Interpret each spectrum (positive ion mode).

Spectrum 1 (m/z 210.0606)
129.0167=297
130.0196=41
138.9987=100
140.0049=42
145.0149=49
147.0298=335 [C5H7O5+ (CH5NO2 lost)]
152.9964=37
157.0132=121 [C6H5O5+ (2 H2O + NH3 lost)]
169.0370=64
175.0231=999 [C6H7O6+ (H2O + NH3 lost)]
176.0090=34
176.0294=36
181.0299=36
190.0114=37
193.0342=631 [C6H9O7+ (NH3 lost)]
194.0300=55 [C5H8NO7+ (CH4 lost)]
195.0363=39
197.0378=36
198.0110=73
198.0325=46
200.0153=44
210.0610=579 [precursor]
Interpretation: The ion is C6H12NO7+. A better scan would help confirm this. Confidence 0.98. tR 0.4 min.
Ranked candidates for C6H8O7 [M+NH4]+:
- Citric acid, O=C(O)CC(O)(CC(=O)O)C(=O)O: 0.21
- other: 0.79

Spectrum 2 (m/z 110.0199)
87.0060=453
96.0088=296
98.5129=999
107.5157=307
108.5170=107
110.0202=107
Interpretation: Likely magnesium adduct ion: MgC2H7O2Na+. A better scan would help confirm this. Confidence 0.79. tR 2.7 min.

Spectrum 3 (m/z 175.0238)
84.9591=62
88.0403=49
98.0595=60
99.0461=75
111.0073=83 [C5H3O3+ (CH2O2 + H2O lost)]
111.0437=53
114.0669=64
124.9905=75
129.0186=999 [C5H5O4+ (CH2O2 lost)]
130.0179=66
131.0912=60
133.0172=70
133.9272=100
134.0354=57
139.0024=526
146.0352=64
147.0313=264
148.9799=49
156.9934=124
157.0140=805 [C6H5O5+ (H2O lost)]
158.0445=115
159.0253=68
Interpretation: [M+H]+ of C6H6O6; a weak lead is Aconitic acid, O=C(O)C=C(CC(=O)O)C(=O)O or something close to it. A better scan would help confirm this. Confidence 0.56. tR 0.4 min.
Ranked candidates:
- Aconitic acid, O=C(O)C=C(CC(=O)O)C(=O)O as [M+H]+: 0.36
- Citric acid, O=C(O)CC(O)(CC(=O)O)C(=O)O as [M+H-H2O]+: 0.13
- 3,4-dihydroxyhexa-2,4-dienedioic acid, O=C(O)C=C(O)C(O)=CC(=O)O as [M+H]+: 0.06
- other: 0.45

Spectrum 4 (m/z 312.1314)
104.0487=59 [C7H6N+]
134.0608=62 [C8H8NO+]
149.0582=116
154.0275=37
177.0594=47
180.0901=999
181.0876=94
184.9638=64
218.0553=54 [C10H8N3O3+ (C2H10N2O2 lost)]
252.0719=69 [C9H10N5O4+ (C3H8O lost)]
264.9327=52
274.1163=35
294.9233=44
303.0185=57
310.0065=69
310.1748=59
Interpretation: [M+H]+ of C12H17N5O5; a weak lead is N2,N2-Dimethylguanosine, CN(C)c1nc2c(ncn2C2OC(CO)C(O)C2O)c(=O)[nH]1 or something close to it. Confidence 0.53. tR 2.6 min.
Ranked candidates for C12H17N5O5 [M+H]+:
- N2,N2-Dimethylguanosine, CN(C)c1nc2c(ncn2C2OC(CO)C(O)C2O)c(=O)[nH]1: 0.46
- other: 0.54

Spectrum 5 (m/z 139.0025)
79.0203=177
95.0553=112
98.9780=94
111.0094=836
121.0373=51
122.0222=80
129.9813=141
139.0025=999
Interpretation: Ion formula probably C6H3O4+. A better scan would help confirm this. tR 0.4 min.

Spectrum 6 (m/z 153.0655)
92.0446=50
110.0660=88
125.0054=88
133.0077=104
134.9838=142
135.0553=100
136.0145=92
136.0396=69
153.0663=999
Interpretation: Ion formula probably C7H9N2O2+. tR 0.7 min.

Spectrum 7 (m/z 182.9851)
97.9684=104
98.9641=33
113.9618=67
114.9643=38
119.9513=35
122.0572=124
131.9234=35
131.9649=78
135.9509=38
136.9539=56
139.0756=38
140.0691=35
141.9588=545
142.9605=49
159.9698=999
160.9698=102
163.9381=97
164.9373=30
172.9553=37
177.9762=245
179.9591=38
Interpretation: Likely inorganic or metal-containing ion. Confidence 0.80. tR 1.0 min.

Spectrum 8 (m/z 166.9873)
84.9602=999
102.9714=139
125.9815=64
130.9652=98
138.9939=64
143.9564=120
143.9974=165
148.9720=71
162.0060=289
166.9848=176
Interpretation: Likely inorganic or metal-containing ion. Confidence 0.80. tR 1.8 min.

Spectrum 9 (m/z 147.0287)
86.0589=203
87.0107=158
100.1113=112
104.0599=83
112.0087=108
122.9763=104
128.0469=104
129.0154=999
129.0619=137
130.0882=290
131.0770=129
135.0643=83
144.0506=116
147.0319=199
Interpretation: Ion formula probably C5H7O5+. Possibly formed in the source. Some main peaks are unassigned, so the spectrum may be mixed. tR 0.4 min.

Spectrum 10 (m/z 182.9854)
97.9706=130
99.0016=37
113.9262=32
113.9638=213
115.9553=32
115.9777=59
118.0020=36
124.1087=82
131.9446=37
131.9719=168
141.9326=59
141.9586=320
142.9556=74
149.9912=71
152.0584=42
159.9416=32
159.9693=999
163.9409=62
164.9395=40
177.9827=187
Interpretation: Likely inorganic or metal-containing ion. Confidence 0.80. tR 1.5 min.

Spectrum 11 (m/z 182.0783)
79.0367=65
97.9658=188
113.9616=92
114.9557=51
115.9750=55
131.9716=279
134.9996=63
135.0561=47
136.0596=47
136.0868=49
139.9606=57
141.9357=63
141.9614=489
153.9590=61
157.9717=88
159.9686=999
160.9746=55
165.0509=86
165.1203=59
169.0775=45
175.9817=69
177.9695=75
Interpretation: Likely inorganic or metal-containing ion. Confidence 0.80. tR 2.4 min.

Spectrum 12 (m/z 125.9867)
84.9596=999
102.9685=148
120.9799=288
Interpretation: Likely calcium adduct ion: CaC3H4NO2+. Confidence 0.65. tR 1.1 min.

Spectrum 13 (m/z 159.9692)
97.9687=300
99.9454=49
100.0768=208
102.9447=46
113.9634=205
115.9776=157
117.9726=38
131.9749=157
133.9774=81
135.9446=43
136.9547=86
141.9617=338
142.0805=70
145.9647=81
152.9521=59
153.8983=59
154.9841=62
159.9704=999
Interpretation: Ion formula probably C4H2NO4S+. A better scan would help confirm this. tR 0.9 min.

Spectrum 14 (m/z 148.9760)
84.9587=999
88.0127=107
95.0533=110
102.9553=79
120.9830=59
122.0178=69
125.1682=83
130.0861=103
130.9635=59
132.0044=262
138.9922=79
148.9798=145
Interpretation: Likely inorganic or metal-containing ion. Confidence 0.80. tR 1.8 min.

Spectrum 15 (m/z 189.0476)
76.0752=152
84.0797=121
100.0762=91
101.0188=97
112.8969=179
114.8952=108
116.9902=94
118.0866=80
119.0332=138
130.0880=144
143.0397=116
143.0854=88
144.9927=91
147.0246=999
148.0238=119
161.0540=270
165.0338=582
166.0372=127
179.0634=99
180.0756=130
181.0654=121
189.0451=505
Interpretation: Losses from the precursor: CO to 161.0540. tR 0.3 min.

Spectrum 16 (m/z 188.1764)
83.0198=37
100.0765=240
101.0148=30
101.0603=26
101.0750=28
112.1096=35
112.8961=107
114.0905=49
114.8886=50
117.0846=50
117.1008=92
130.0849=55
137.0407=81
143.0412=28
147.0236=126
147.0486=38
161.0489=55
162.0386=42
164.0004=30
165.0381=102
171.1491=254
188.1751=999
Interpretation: C9H22N3O+; most likely C9H21N3O as [M+H]+. No structure assigned. tR 0.3 min.

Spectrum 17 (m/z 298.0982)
111.0848=83
115.0175=76
117.0572=100
126.0555=155 [C6H8NO2+]
126.0918=169 [C7H12NO+]
136.0615=999 [C5H6N5+]
139.0830=93
143.0257=124
150.0786=128 [C6H8N5+]
151.0924=86
159.8717=114
194.1351=104
197.9730=93
198.1443=152
203.0770=100
239.0907=111
247.0219=93
247.0418=97
250.0993=93
255.1322=204
266.1566=97
269.1034=79
Interpretation: [M+H]+ of C11H15N5O3S; best candidate, uncertain: 5'-methylthioadenosine, CSCC1OC(n2cnc3c(N)ncnc32)C(O)C1O. A better scan would help confirm this. Confidence 0.62. tR 2.7 min.
Ranked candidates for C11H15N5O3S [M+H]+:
- 5'-methylthioadenosine, CSCC1OC(n2cnc3c(N)ncnc32)C(O)C1O: 0.62
- other: 0.38

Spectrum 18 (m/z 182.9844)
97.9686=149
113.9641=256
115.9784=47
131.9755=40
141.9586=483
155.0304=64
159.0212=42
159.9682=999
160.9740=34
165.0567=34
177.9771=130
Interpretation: Likely inorganic or metal-containing ion. Confidence 0.80. tR 0.5 min.

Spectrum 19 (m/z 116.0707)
98.0621=57
99.0441=192 [C5H7O2+ (NH3 lost)]
116.0700=999 [precursor]
Interpretation: Ion formula probably C5H10NO2+. Possibly formed in the source. Confidence 0.90. tR 0.6 min.

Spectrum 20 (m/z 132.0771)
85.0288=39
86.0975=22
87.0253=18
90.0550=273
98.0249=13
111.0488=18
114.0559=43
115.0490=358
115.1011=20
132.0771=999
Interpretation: The ion is C4H10N3O2+. A better scan would help confirm this. tR 0.3 min.

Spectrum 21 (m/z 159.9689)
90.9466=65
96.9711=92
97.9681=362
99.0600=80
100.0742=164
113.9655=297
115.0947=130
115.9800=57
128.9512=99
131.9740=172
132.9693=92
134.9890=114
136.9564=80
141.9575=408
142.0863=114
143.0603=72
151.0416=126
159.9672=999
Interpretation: Losses from the precursor: H2O to 141.9575, CO to 131.9740, CO2 to 115.9800. tR 1.5 min.

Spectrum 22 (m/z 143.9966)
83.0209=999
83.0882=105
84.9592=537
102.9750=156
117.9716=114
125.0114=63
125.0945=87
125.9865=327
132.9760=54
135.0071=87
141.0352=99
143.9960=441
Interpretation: Likely inorganic or metal-containing ion. Confidence 0.80. tR 1.6 min.

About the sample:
Species: Mus musculus
MS platform: Bruker impact HD (Q-TOF)
Material: urine
Time: embryonic day 17.5
Dataset: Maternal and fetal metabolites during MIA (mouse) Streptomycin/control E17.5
